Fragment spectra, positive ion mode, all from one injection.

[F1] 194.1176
m/z=58.0656 | RelativeIntensity=169 | ann=C3H8N+
m/z=89.0600 | RelativeIntensity=31
m/z=93.0702 | RelativeIntensity=14
m/z=95.0492 | RelativeIntensity=416 | ann=C6H7O+ loss of C5H9NO
m/z=107.0493 | RelativeIntensity=22
m/z=121.0286 | RelativeIntensity=35 | ann=C7H5O2+ loss of C4H11N
m/z=123.0805 | RelativeIntensity=65 | ann=C8H11O+ loss of C3H5NO
m/z=135.0441 | RelativeIntensity=545 | ann=C8H7O2+ loss of C3H9N
m/z=135.1169 | RelativeIntensity=17
m/z=136.0477 | RelativeIntensity=16
m/z=149.0599 | RelativeIntensity=145 | ann=C9H9O2+ loss of C2H7N
m/z=167.0705 | RelativeIntensity=668
m/z=194.1176 | RelativeIntensity=1000 | ann=C11H16NO2+ precursor
-> Likely formula C11H15NO2 ([M+H]+, ion C11H16NO2+). Confidence 0.74. Retention 235 s.

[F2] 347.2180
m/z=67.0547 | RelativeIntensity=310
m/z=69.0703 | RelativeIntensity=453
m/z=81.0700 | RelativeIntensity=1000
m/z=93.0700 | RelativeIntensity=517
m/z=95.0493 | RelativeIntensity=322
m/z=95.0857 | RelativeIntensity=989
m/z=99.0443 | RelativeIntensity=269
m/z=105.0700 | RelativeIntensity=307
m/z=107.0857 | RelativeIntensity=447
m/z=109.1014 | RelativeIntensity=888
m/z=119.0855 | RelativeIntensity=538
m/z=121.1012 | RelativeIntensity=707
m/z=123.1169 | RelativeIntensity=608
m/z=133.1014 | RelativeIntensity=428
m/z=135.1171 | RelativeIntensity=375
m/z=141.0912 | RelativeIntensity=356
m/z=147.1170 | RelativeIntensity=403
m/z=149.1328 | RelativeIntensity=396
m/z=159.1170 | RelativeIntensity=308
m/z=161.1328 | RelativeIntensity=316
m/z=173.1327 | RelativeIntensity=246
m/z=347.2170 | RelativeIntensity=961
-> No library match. Tentative formulas, best first: C19H32NaO4+ 0.09. Small ions: 161.1328 C12H17+, 149.1328 C11H17+, 147.1170 C11H15+, 141.0912 C8H13O2+, 135.1171 C10H15+, 133.1014 C10H13+, 123.1169 C9H15+, 121.1012 C9H13+, 119.0855 C9H11+, 109.1014 C8H13+, 107.0857 C8H11+, 105.0700 C8H9+, 99.0443 C5H7O2+, 95.0857 C7H11+, 95.0493 C6H7O+, 93.0700 C7H9+, 81.0700 C6H9+, 69.0703 C5H9+, 67.0547 C5H7+. Retention 235 s.

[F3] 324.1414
m/z=69.0705 | RelativeIntensity=121 | ann=C5H9+
m/z=81.0701 | RelativeIntensity=458 | ann=C6H9+
m/z=93.0698 | RelativeIntensity=156 | ann=C7H9+
m/z=95.0856 | RelativeIntensity=304 | ann=C7H11+
m/z=107.0855 | RelativeIntensity=215 | ann=C8H11+
m/z=109.1014 | RelativeIntensity=246 | ann=C8H13+
m/z=115.0395 | RelativeIntensity=148 | ann=C5H7O3+
m/z=119.0855 | RelativeIntensity=179 | ann=C9H11+
m/z=121.1016 | RelativeIntensity=175 | ann=C9H13+
m/z=123.1168 | RelativeIntensity=665 | ann=C9H15+
m/z=133.1019 | RelativeIntensity=122 | ann=C10H13+
m/z=135.1170 | RelativeIntensity=180 | ann=C10H15+
m/z=137.0597 | RelativeIntensity=300 | ann=C8H9O2+
m/z=147.1171 | RelativeIntensity=142 | ann=C11H15+
m/z=155.0316 | RelativeIntensity=1000 | ann=C5H8NaO4+
m/z=159.1168 | RelativeIntensity=187 | ann=C12H15+
m/z=161.1331 | RelativeIntensity=128 | ann=C12H17+
m/z=175.1491 | RelativeIntensity=124 | ann=C13H19+
m/z=189.1643 | RelativeIntensity=134
m/z=271.2415 | RelativeIntensity=299
m/z=277.1407 | RelativeIntensity=759
m/z=324.1407 | RelativeIntensity=387 | ann=C14H23NNaO6+ precursor
-> Likely formula C14H23NO6 ([M+Na]+, ion C14H23NNaO6+). A better scan would help confirm this. Confidence 0.87. Retention 235 s.

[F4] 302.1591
m/z=55.0548 | RelativeIntensity=171 | ann=C4H7+
m/z=57.0704 | RelativeIntensity=170 | ann=C4H9+
m/z=67.0546 | RelativeIntensity=165 | ann=C5H7+
m/z=69.0703 | RelativeIntensity=188 | ann=C5H9+
m/z=71.0859 | RelativeIntensity=126 | ann=C5H11+
m/z=81.0701 | RelativeIntensity=315 | ann=C6H9+
m/z=83.0492 | RelativeIntensity=288 | ann=C5H7O+
m/z=83.0858 | RelativeIntensity=150 | ann=C6H11+
m/z=84.0446 | RelativeIntensity=185
m/z=85.1014 | RelativeIntensity=120 | ann=C6H13+
m/z=88.0757 | RelativeIntensity=323
m/z=93.0700 | RelativeIntensity=179 | ann=C7H9+
m/z=95.0856 | RelativeIntensity=326 | ann=C7H11+
m/z=106.0863 | RelativeIntensity=188
m/z=107.0854 | RelativeIntensity=261 | ann=C8H11+
m/z=109.1012 | RelativeIntensity=261 | ann=C8H13+
m/z=119.0859 | RelativeIntensity=134 | ann=C9H11+
m/z=120.0654 | RelativeIntensity=281
m/z=121.1012 | RelativeIntensity=194 | ann=C9H13+
m/z=123.1168 | RelativeIntensity=1000 | ann=C9H15+
m/z=135.1172 | RelativeIntensity=134 | ann=C10H15+
m/z=145.1016 | RelativeIntensity=151 | ann=C11H13+
-> Ion formula probably C14H24NO6+. Confidence 0.76. Retention 236 s.

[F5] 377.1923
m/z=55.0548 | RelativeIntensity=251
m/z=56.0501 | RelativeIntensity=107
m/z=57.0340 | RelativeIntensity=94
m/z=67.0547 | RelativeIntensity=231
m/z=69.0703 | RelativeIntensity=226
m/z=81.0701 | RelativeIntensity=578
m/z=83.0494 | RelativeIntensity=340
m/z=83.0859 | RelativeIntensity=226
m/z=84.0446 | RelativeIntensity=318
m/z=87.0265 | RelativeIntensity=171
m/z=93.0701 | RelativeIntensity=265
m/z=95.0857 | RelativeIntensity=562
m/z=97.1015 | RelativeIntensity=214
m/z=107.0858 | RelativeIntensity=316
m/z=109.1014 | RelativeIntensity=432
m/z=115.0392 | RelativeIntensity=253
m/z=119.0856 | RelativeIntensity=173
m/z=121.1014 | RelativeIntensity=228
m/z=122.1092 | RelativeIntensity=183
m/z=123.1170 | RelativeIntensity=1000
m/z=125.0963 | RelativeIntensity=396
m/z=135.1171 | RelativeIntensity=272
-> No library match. Tentative formulas, best first: C16H29N2O8+ 0.47. Small ions: 135.1171 C10H15+, 125.0963 C8H13O+, 123.1170 C9H15+, 121.1014 C9H13+, 119.0856 C9H11+, 115.0392 C5H7O3+, 109.1014 C8H13+, 107.0858 C8H11+, 97.1015 C7H13+, 95.0857 C7H11+, 93.0701 C7H9+, 84.0446 C4H6NO+, 83.0859 C6H11+, 83.0494 C5H7O+, 81.0701 C6H9+, 69.0703 C5H9+, 67.0547 C5H7+, 57.0340 C3H5O+, 56.0501 C3H6N+, 55.0548 C4H7+. Often a marker: 84.0446 (glutamate or glutamine fragment); isomers are possible. Retention 237 s.

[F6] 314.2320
m/z=67.0547 | RelativeIntensity=377 | ann=C5H7+
m/z=69.0701 | RelativeIntensity=442 | ann=C5H9+
m/z=79.0545 | RelativeIntensity=251 | ann=C6H7+
m/z=81.0701 | RelativeIntensity=651 | ann=C6H9+
m/z=83.0857 | RelativeIntensity=243 | ann=C6H11+
m/z=93.0702 | RelativeIntensity=502 | ann=C7H9+
m/z=95.0856 | RelativeIntensity=1000 | ann=C7H11+
m/z=97.1014 | RelativeIntensity=308 | ann=C7H13+
m/z=107.0856 | RelativeIntensity=491 | ann=C8H11+
m/z=109.1015 | RelativeIntensity=928 | ann=C8H13+
m/z=119.0859 | RelativeIntensity=325 | ann=C9H11+
m/z=121.1012 | RelativeIntensity=732 | ann=C9H13+
m/z=123.1169 | RelativeIntensity=446 | ann=C9H15+
m/z=133.1012 | RelativeIntensity=402 | ann=C10H13+
m/z=135.1174 | RelativeIntensity=463 | ann=C10H15+
m/z=147.1172 | RelativeIntensity=354 | ann=C11H15+
m/z=149.1330 | RelativeIntensity=304 | ann=C11H17+
m/z=179.1071 | RelativeIntensity=253
m/z=243.2116 | RelativeIntensity=316
m/z=261.2213 | RelativeIntensity=390
m/z=279.2317 | RelativeIntensity=793
m/z=297.0903 | RelativeIntensity=245
-> Ion formula probably C17H32NO4+. Confidence 0.83. Retention 237 s.

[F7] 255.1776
m/z=55.0548 | RelativeIntensity=35 | ann=C4H7+
m/z=57.0704 | RelativeIntensity=57 | ann=C4H9+
m/z=67.0548 | RelativeIntensity=39 | ann=C5H7+
m/z=69.0702 | RelativeIntensity=84 | ann=C5H9+
m/z=81.0701 | RelativeIntensity=104 | ann=C6H9+
m/z=83.0859 | RelativeIntensity=55 | ann=C6H11+
m/z=93.0699 | RelativeIntensity=59 | ann=C7H9+
m/z=95.0856 | RelativeIntensity=144 | ann=C7H11+
m/z=97.1011 | RelativeIntensity=28 | ann=C7H13+
m/z=107.0856 | RelativeIntensity=71 | ann=C8H11+
m/z=109.1013 | RelativeIntensity=149 | ann=C8H13+
m/z=119.0858 | RelativeIntensity=36 | ann=C9H11+
m/z=121.1011 | RelativeIntensity=88 | ann=C9H13+
m/z=123.1168 | RelativeIntensity=79 | ann=C9H15+
m/z=127.0754 | RelativeIntensity=85
m/z=135.0802 | RelativeIntensity=34 | ann=C9H11O+
m/z=135.1169 | RelativeIntensity=73 | ann=C10H15+
m/z=149.1327 | RelativeIntensity=78 | ann=C11H17+
m/z=195.1378 | RelativeIntensity=47
m/z=205.1953 | RelativeIntensity=81 | ann=C15H25+ loss of H2OS
m/z=237.1851 | RelativeIntensity=36
m/z=255.1777 | RelativeIntensity=1000 | ann=C15H27OS+ precursor
-> Ion formula probably C15H27OS+. A better scan would help confirm this. Confidence 0.75. Retention 237 s.

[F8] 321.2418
m/z=67.0546 | RelativeIntensity=93 | ann=C5H7+
m/z=69.0703 | RelativeIntensity=250 | ann=C5H9+
m/z=79.0545 | RelativeIntensity=101 | ann=C6H7+
m/z=81.0701 | RelativeIntensity=331 | ann=C6H9+
m/z=93.0699 | RelativeIntensity=433 | ann=C7H9+
m/z=95.0856 | RelativeIntensity=542 | ann=C7H11+
m/z=105.0699 | RelativeIntensity=94 | ann=C8H9+
m/z=107.0856 | RelativeIntensity=235 | ann=C8H11+
m/z=109.1012 | RelativeIntensity=234 | ann=C8H13+
m/z=111.0206 | RelativeIntensity=917
m/z=111.1168 | RelativeIntensity=85 | ann=C8H15+
m/z=119.0858 | RelativeIntensity=92 | ann=C9H11+
m/z=121.1012 | RelativeIntensity=1000 | ann=C9H13+
m/z=123.0805 | RelativeIntensity=83 | ann=C8H11O+
m/z=123.1168 | RelativeIntensity=147 | ann=C9H15+
m/z=135.1169 | RelativeIntensity=165 | ann=C10H15+
m/z=139.1118 | RelativeIntensity=449 | ann=C9H15O+
m/z=147.1171 | RelativeIntensity=105 | ann=C11H15+
m/z=167.1067 | RelativeIntensity=282 | ann=C10H15O2+
m/z=181.1225 | RelativeIntensity=126 | ann=C11H17O2+
m/z=303.2318 | RelativeIntensity=90 | ann=C20H31O2+ loss of H2O
m/z=321.2408 | RelativeIntensity=203 | ann=C20H33O3+ precursor
-> Likely formula C20H32O3 ([M+H]+, ion C20H33O3+). A better scan would help confirm this. Confidence 0.81. Retention 238 s.
Chance of each structure for C20H32O3 [M+H]+: CC1=CC(=O)CC2C1(C)CCC(C)C2(C)CCC(C)CC(=O)O: 0.24; 12,15-Epoxy-13,14-dimethyloctadeca-12,14,16-trienoic acid, CC=Cc1oc(CCCCCCCCCCC(=O)O)c(C)c1C: 0.11; 6-Oxocativic acid, CC1=CC(=O)C2C(C)(C)CCCC2(C)C1CCC(C)CC(=O)O: 0.03; none of these: 0.62

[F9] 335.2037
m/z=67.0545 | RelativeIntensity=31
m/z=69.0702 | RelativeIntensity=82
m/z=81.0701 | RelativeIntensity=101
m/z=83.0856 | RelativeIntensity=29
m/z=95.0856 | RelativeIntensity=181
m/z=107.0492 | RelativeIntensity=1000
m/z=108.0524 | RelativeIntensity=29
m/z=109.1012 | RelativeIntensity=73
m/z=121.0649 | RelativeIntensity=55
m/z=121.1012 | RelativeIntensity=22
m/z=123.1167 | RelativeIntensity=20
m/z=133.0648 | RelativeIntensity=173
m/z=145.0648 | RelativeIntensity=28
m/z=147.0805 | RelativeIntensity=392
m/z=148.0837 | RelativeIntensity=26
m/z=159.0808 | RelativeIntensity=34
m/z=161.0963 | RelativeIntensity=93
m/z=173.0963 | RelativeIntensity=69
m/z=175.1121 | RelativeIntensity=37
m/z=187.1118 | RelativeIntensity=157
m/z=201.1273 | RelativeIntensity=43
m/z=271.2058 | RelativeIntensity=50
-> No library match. Tentative formulas, best first: C20H31O2S+ 0.44. Small ions: 121.0649 C8H9O+, 109.1012 C8H13+, 107.0492 C7H7O+, 95.0856 C7H11+, 81.0701 C6H9+, 69.0702 C5H9+. Retention 239 s.

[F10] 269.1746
m/z=57.0703 | RelativeIntensity=83 | ann=C4H9+
m/z=69.0705 | RelativeIntensity=61 | ann=C5H9+
m/z=77.0060 | RelativeIntensity=59
m/z=81.0701 | RelativeIntensity=113 | ann=C6H9+
m/z=95.0855 | RelativeIntensity=198 | ann=C7H11+
m/z=107.0853 | RelativeIntensity=91 | ann=C8H11+
m/z=109.1011 | RelativeIntensity=272 | ann=C8H13+
m/z=121.1019 | RelativeIntensity=85 | ann=C9H13+
m/z=123.1170 | RelativeIntensity=130 | ann=C9H15+
m/z=135.0805 | RelativeIntensity=106 | ann=C9H11O+
m/z=135.1166 | RelativeIntensity=89 | ann=C10H15+
m/z=137.0964 | RelativeIntensity=78 | ann=C9H13O+
m/z=137.1330 | RelativeIntensity=67 | ann=C10H17+
m/z=139.0756 | RelativeIntensity=113 | ann=C8H11O2+
m/z=149.1326 | RelativeIntensity=185 | ann=C11H17+
m/z=151.1483 | RelativeIntensity=120 | ann=C11H19+
m/z=167.1441 | RelativeIntensity=73 | ann=C11H19O+
m/z=191.1430 | RelativeIntensity=82 | ann=C13H19O+ loss of C2H6O3
m/z=193.1594 | RelativeIntensity=74 | ann=C13H21O+ loss of C2H4O3
m/z=195.1381 | RelativeIntensity=1000 | ann=C12H19O2+ loss of C3H6O2
m/z=237.1492 | RelativeIntensity=61 | ann=C14H21O3+ loss of CH4O
m/z=251.2023 | RelativeIntensity=66
-> Likely formula C15H24O4 ([M+H]+, ion C15H25O4+). Confidence 0.89. Retention 239 s.

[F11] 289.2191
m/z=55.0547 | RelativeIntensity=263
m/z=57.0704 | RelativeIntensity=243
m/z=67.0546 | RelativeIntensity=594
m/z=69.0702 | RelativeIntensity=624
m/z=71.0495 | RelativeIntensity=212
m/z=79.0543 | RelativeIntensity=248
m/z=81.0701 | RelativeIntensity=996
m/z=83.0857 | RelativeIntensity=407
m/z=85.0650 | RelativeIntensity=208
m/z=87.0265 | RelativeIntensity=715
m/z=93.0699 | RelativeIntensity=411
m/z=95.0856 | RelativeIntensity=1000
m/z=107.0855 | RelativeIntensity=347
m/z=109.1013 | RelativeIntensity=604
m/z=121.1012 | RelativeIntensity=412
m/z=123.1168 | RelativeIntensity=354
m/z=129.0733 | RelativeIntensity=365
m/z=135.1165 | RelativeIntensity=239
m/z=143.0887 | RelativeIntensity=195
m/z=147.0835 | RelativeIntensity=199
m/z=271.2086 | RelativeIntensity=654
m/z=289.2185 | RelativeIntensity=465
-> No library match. Tentative formulas, best first: C16H33O2S+ 0.53. Top candidate: [M+H]+ of C16H32O2S. Assuming C16H33O2S+: assigned ions: 271.2086 C16H31OS+, 147.0835 C7H15OS+, 143.0887 C8H15S+, 135.1165 C10H15+, 129.0733 C7H13S+, 123.1168 C9H15+, 121.1012 C9H13+, 109.1013 C8H13+, 107.0855 C8H11+, 95.0856 C7H11+, 93.0699 C7H9+, 87.0265 C4H7S+, 85.0650 C5H9O+, 83.0857 C6H11+, 81.0701 C6H9+, 79.0543 C6H7+, 71.0495 C4H7O+, 69.0702 C5H9+, 67.0546 C5H7+, 57.0704 C4H9+, 55.0547 C4H7+. Neutral losses: H2O to 271.2086. Retention 239 s.

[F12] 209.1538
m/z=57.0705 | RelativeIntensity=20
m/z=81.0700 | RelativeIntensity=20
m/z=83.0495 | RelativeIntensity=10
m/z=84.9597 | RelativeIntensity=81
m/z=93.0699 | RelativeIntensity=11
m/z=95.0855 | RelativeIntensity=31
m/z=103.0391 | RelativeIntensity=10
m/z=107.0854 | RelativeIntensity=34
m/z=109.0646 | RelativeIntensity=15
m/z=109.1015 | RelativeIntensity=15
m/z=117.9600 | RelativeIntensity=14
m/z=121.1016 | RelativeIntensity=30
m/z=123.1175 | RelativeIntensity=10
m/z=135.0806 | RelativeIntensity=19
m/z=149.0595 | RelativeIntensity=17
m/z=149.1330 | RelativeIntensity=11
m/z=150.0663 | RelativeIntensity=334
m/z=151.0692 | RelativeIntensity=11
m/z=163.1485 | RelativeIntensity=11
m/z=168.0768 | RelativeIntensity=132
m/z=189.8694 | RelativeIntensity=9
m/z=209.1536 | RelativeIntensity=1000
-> Ion formula C13H21O2+; adduct and structure open. A better scan would help confirm this. Retention 240 s.

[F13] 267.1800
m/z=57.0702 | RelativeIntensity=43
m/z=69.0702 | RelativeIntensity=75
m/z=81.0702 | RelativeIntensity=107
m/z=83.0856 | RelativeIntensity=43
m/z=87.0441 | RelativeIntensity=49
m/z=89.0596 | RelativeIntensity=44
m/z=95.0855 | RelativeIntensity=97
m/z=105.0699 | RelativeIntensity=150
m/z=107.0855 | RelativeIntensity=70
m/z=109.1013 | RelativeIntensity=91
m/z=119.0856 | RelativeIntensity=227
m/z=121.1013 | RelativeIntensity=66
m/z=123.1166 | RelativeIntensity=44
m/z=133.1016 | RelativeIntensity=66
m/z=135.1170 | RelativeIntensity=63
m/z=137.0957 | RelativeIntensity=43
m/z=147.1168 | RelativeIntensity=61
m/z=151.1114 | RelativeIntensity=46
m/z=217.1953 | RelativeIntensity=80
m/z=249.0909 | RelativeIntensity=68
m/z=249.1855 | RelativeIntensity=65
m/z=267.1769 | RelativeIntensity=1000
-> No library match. Tentative formulas, best first: C12H27O6+ 0.70. Top candidate: [M+H]+ of C12H26O6. Assuming C12H27O6+: assigned ions: 151.1114 C10H15O+, 147.1168 C11H15+, 137.0957 C9H13O+, 135.1170 C10H15+, 133.1016 C10H13+, 123.1166 C9H15+, 121.1013 C9H13+, 119.0856 C9H11+, 109.1013 C8H13+, 107.0855 C8H11+, 105.0699 C8H9+, 95.0855 C7H11+, 89.0596 C4H9O2+, 87.0441 C4H7O2+, 83.0856 C6H11+, 81.0702 C6H9+, 69.0702 C5H9+, 57.0702 C4H9+. Retention 240 s.

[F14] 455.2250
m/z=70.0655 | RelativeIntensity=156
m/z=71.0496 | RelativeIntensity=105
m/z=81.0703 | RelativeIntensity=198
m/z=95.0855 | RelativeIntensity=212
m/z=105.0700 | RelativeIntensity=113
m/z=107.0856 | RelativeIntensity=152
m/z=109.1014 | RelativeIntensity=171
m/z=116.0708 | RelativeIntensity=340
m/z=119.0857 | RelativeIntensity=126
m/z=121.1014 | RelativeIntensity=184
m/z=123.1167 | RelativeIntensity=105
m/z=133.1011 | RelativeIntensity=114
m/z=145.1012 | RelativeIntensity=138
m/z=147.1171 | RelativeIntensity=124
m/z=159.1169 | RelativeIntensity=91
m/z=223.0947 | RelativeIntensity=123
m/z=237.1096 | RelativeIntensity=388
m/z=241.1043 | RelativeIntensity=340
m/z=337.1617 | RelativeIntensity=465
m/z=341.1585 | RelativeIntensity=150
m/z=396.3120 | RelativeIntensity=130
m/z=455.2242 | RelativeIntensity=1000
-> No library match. No confident formula. Small ions: 159.1169 C12H15+, 147.1171 C11H15+, 145.1012 C11H13+, 133.1011 C10H13+, 123.1167 C9H15+, 121.1014 C9H13+, 119.0857 C9H11+, 116.0708 C5H10NO2+, 109.1014 C8H13+, 107.0856 C8H11+, 105.0700 C8H9+, 95.0855 C7H11+, 81.0703 C6H9+, 71.0496 C4H7O+, 70.0655 C4H8N+. Often a marker: 70.0655 (proline immonium); isomers are possible. Retention 241 s.

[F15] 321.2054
m/z=55.0548 | RelativeIntensity=188 | ann=C4H7+
m/z=69.0703 | RelativeIntensity=263 | ann=C5H9+
m/z=79.0543 | RelativeIntensity=221 | ann=C6H7+
m/z=81.0701 | RelativeIntensity=747 | ann=C6H9+
m/z=93.0700 | RelativeIntensity=350 | ann=C7H9+
m/z=95.0855 | RelativeIntensity=530 | ann=C7H11+
m/z=105.0700 | RelativeIntensity=276 | ann=C8H9+
m/z=107.0855 | RelativeIntensity=502 | ann=C8H11+
m/z=109.1012 | RelativeIntensity=454 | ann=C8H13+
m/z=119.0856 | RelativeIntensity=205 | ann=C9H11+
m/z=121.1012 | RelativeIntensity=424 | ann=C9H13+
m/z=123.1170 | RelativeIntensity=283 | ann=C9H15+
m/z=125.0964 | RelativeIntensity=262 | ann=C8H13O+
m/z=133.1016 | RelativeIntensity=200 | ann=C10H13+
m/z=135.1170 | RelativeIntensity=359 | ann=C10H15+
m/z=147.1171 | RelativeIntensity=257 | ann=C11H15+
m/z=149.1328 | RelativeIntensity=204 | ann=C11H17+
m/z=163.0756 | RelativeIntensity=294 | ann=C10H11O2+
m/z=233.1531 | RelativeIntensity=258 | ann=C15H21O2+ loss of C2H9NaO2
m/z=289.1801 | RelativeIntensity=352
m/z=303.2311 | RelativeIntensity=186
m/z=321.2038 | RelativeIntensity=1000 | ann=C17H30NaO4+ precursor
-> Ion formula probably C17H30NaO4+. Confidence 0.59. Retention 242 s.

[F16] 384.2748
m/z=67.0548 | RelativeIntensity=366 | ann=C5H7+
m/z=69.0704 | RelativeIntensity=577 | ann=C5H9+
m/z=81.0703 | RelativeIntensity=871 | ann=C6H9+
m/z=93.0701 | RelativeIntensity=427 | ann=C7H9+
m/z=95.0855 | RelativeIntensity=1000 | ann=C7H11+
m/z=103.0753 | RelativeIntensity=976 | ann=C5H11O2+
m/z=105.0698 | RelativeIntensity=346 | ann=C8H9+
m/z=107.0857 | RelativeIntensity=421 | ann=C8H11+
m/z=109.1012 | RelativeIntensity=871 | ann=C8H13+
m/z=119.0860 | RelativeIntensity=540 | ann=C9H11+
m/z=121.1013 | RelativeIntensity=604 | ann=C9H13+
m/z=123.1169 | RelativeIntensity=364 | ann=C9H15+
m/z=125.0961 | RelativeIntensity=183 | ann=C8H13O+
m/z=131.0859 | RelativeIntensity=205 | ann=C10H11+
m/z=133.1015 | RelativeIntensity=385 | ann=C10H13+
m/z=145.1016 | RelativeIntensity=187 | ann=C11H13+
m/z=149.1326 | RelativeIntensity=227 | ann=C11H17+
m/z=159.1174 | RelativeIntensity=232 | ann=C12H15+
m/z=173.1329 | RelativeIntensity=224 | ann=C13H17+
m/z=184.0762 | RelativeIntensity=200 | ann=C12H10NO+
m/z=296.0774 | RelativeIntensity=666
m/z=352.1050 | RelativeIntensity=502
-> Likely formula C21H34O5 ([M+NH4]+, ion C21H38NO5+). Confidence 0.86. Retention 243 s.

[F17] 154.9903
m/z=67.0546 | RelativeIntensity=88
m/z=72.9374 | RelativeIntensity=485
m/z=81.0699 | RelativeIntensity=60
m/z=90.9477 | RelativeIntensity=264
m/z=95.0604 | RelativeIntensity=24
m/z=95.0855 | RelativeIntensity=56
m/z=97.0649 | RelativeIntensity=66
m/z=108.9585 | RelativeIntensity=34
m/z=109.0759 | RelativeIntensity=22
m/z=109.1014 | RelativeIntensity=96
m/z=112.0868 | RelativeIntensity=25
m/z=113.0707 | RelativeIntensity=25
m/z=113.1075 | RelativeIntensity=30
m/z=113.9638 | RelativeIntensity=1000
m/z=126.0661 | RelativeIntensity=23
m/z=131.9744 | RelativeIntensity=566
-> Reads as inorganic or metal-containing ion. Confidence 0.80. Retention 243 s.

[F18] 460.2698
m/z=69.0339 | RelativeIntensity=38
m/z=81.0701 | RelativeIntensity=63 | ann=C6H9+
m/z=83.0493 | RelativeIntensity=31
m/z=93.0700 | RelativeIntensity=42 | ann=C7H9+
m/z=95.0856 | RelativeIntensity=95 | ann=C7H11+
m/z=107.0860 | RelativeIntensity=87 | ann=C8H11+
m/z=109.1013 | RelativeIntensity=57 | ann=C8H13+
m/z=119.0857 | RelativeIntensity=1000 | ann=C9H11+
m/z=120.0892 | RelativeIntensity=41
m/z=121.1014 | RelativeIntensity=75 | ann=C9H13+
m/z=129.0547 | RelativeIntensity=41 | ann=C6H9O3+
m/z=133.0653 | RelativeIntensity=41 | ann=C9H9O+
m/z=133.1017 | RelativeIntensity=35
m/z=135.0806 | RelativeIntensity=269 | ann=C9H11O+
m/z=135.1167 | RelativeIntensity=32
m/z=147.1171 | RelativeIntensity=20
m/z=161.1330 | RelativeIntensity=33
m/z=177.1638 | RelativeIntensity=33
m/z=235.1331 | RelativeIntensity=48 | ann=C14H19O3+
m/z=281.1379 | RelativeIntensity=34
m/z=291.1961 | RelativeIntensity=31
m/z=441.3370 | RelativeIntensity=33
-> Ion formula probably C26H38NO6+. A better scan would help confirm this. Confidence 0.78. Retention 243 s.

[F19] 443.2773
m/z=69.0704 | RelativeIntensity=186 | ann=C5H9+
m/z=81.0701 | RelativeIntensity=366 | ann=C6H9+
m/z=93.0704 | RelativeIntensity=284 | ann=C7H9+
m/z=95.0858 | RelativeIntensity=411 | ann=C7H11+
m/z=105.0702 | RelativeIntensity=102 | ann=C8H9+
m/z=107.0859 | RelativeIntensity=220 | ann=C8H11+
m/z=109.0653 | RelativeIntensity=96 | ann=C7H9O+
m/z=109.1014 | RelativeIntensity=334 | ann=C8H13+
m/z=119.0859 | RelativeIntensity=211 | ann=C9H11+
m/z=121.1017 | RelativeIntensity=248 | ann=C9H13+
m/z=123.1174 | RelativeIntensity=266 | ann=C9H15+
m/z=131.0854 | RelativeIntensity=92 | ann=C10H11+
m/z=133.1019 | RelativeIntensity=199 | ann=C10H13+
m/z=135.1172 | RelativeIntensity=203 | ann=C10H15+
m/z=137.0967 | RelativeIntensity=89 | ann=C9H13O+
m/z=143.0862 | RelativeIntensity=81 | ann=C11H11+
m/z=147.1174 | RelativeIntensity=208 | ann=C11H15+
m/z=157.1020 | RelativeIntensity=90 | ann=C12H13+
m/z=159.1173 | RelativeIntensity=149 | ann=C12H15+
m/z=161.1332 | RelativeIntensity=104 | ann=C12H17+
m/z=165.1275 | RelativeIntensity=83 | ann=C11H17O+
m/z=443.2749 | RelativeIntensity=1000 | ann=C25H40NaO5+ precursor
-> Likely formula C25H40O5 ([M+Na]+, ion C25H40NaO5+). This ion alone may not settle the call. Confidence 0.87. Retention 243 s.

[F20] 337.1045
m/z=55.0548 | RelativeIntensity=44 | ann=C4H7+
m/z=67.0547 | RelativeIntensity=111 | ann=C5H7+
m/z=69.0703 | RelativeIntensity=78 | ann=C5H9+
m/z=81.0702 | RelativeIntensity=221 | ann=C6H9+
m/z=83.0859 | RelativeIntensity=115 | ann=C6H11+
m/z=91.0543 | RelativeIntensity=115 | ann=C7H7+
m/z=93.0702 | RelativeIntensity=113 | ann=C7H9+
m/z=95.0855 | RelativeIntensity=228 | ann=C7H11+
m/z=97.1016 | RelativeIntensity=110 | ann=C7H13+
m/z=105.0702 | RelativeIntensity=91 | ann=C8H9+
m/z=107.0494 | RelativeIntensity=145 | ann=C7H7O+
m/z=107.0857 | RelativeIntensity=154 | ann=C8H11+
m/z=109.0649 | RelativeIntensity=47 | ann=C7H9O+
m/z=109.1016 | RelativeIntensity=171 | ann=C8H13+
m/z=119.0858 | RelativeIntensity=85 | ann=C9H11+
m/z=121.1015 | RelativeIntensity=98 | ann=C9H13+
m/z=123.0810 | RelativeIntensity=78 | ann=C8H11O+
m/z=125.0964 | RelativeIntensity=104 | ann=C8H13O+
m/z=133.1016 | RelativeIntensity=46 | ann=C10H13+
m/z=137.0964 | RelativeIntensity=45 | ann=C9H13O+
m/z=319.2313 | RelativeIntensity=174
m/z=337.1049 | RelativeIntensity=1000 | ann=C18H18NaO5+ precursor
-> Likely formula C18H18O5 ([M+Na]+, ion C18H18NaO5+). A better scan would help confirm this. Confidence 0.72. Retention 243 s.

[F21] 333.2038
m/z=57.0706 | RelativeIntensity=86 | ann=C4H9+
m/z=67.0547 | RelativeIntensity=44 | ann=C5H7+
m/z=69.0705 | RelativeIntensity=126 | ann=C5H9+
m/z=81.0700 | RelativeIntensity=176 | ann=C6H9+
m/z=83.0861 | RelativeIntensity=131 | ann=C6H11+
m/z=91.0541 | RelativeIntensity=220 | ann=C7H7+
m/z=93.0704 | RelativeIntensity=97 | ann=C7H9+
m/z=95.0853 | RelativeIntensity=177 | ann=C7H11+
m/z=105.0702 | RelativeIntensity=90 | ann=C8H9+
m/z=107.0861 | RelativeIntensity=117 | ann=C8H11+
m/z=109.1017 | RelativeIntensity=140 | ann=C8H13+
m/z=119.0860 | RelativeIntensity=47 | ann=C9H11+
m/z=121.1017 | RelativeIntensity=117 | ann=C9H13+
m/z=123.1170 | RelativeIntensity=45 | ann=C9H15+
m/z=133.1017 | RelativeIntensity=49 | ann=C10H13+
m/z=135.1174 | RelativeIntensity=84 | ann=C10H15+
m/z=145.1019 | RelativeIntensity=44 | ann=C11H13+
m/z=147.1175 | RelativeIntensity=41 | ann=C11H15+
m/z=161.1331 | RelativeIntensity=46 | ann=C12H17+
m/z=197.0815 | RelativeIntensity=109 | ann=C10H13O4+
m/z=315.2324 | RelativeIntensity=62
m/z=333.2031 | RelativeIntensity=1000 | ann=C18H30NaO4+ precursor
-> Likely formula C18H30O4 ([M+Na]+, ion C18H30NaO4+). Confidence 0.76. Retention 245 s.

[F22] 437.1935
m/z=67.0545 | RelativeIntensity=25 | ann=C5H7+
m/z=69.0702 | RelativeIntensity=78 | ann=C5H9+
m/z=81.0701 | RelativeIntensity=125 | ann=C6H9+
m/z=83.0857 | RelativeIntensity=61 | ann=C6H11+
m/z=91.0545 | RelativeIntensity=122 | ann=C7H7+
m/z=93.0697 | RelativeIntensity=66 | ann=C7H9+
m/z=95.0854 | RelativeIntensity=122 | ann=C7H11+
m/z=105.0700 | RelativeIntensity=32 | ann=C8H9+
m/z=107.0491 | RelativeIntensity=25 | ann=C7H7O+
m/z=107.0857 | RelativeIntensity=78 | ann=C8H11+
m/z=109.1014 | RelativeIntensity=121 | ann=C8H13+
m/z=119.0858 | RelativeIntensity=64 | ann=C9H11+
m/z=121.1010 | RelativeIntensity=69 | ann=C9H13+
m/z=123.1166 | RelativeIntensity=58 | ann=C9H15+
m/z=133.1014 | RelativeIntensity=34 | ann=C10H13+
m/z=135.1171 | RelativeIntensity=27 | ann=C10H15+
m/z=145.1009 | RelativeIntensity=25 | ann=C11H13+
m/z=147.0439 | RelativeIntensity=75 | ann=C9H7O2+
m/z=147.1162 | RelativeIntensity=29 | ann=C11H15+
m/z=159.1165 | RelativeIntensity=29 | ann=C12H15+
m/z=161.0963 | RelativeIntensity=154 | ann=C11H13O+
m/z=437.1934 | RelativeIntensity=1000 | ann=C24H30NaO6+ precursor
-> Ion formula probably C24H30NaO6+. A better scan would help confirm this. Confidence 0.68. Retention 245 s.
Chance of each structure for C24H30O6 [M+Na]+: Dimethyldibenzylidene sorbitol, Cc1ccc(C2OC3COC(c4ccc(C)c(C)c4)OC3C(C(O)CO)O2)cc1C: 0.17; CCc1ccc(C2OC3COC(c4ccc(CC)cc4)OC3C(C(O)CO)O2)cc1: 0.05; none of these: 0.78

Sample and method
Source given for the study: environmental samples
Mass spectrometer: Q Exactive
Preparation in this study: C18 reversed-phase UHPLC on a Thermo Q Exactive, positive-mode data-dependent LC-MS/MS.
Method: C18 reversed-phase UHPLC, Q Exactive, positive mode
Study: EMP 500 Metabolomics
MassIVE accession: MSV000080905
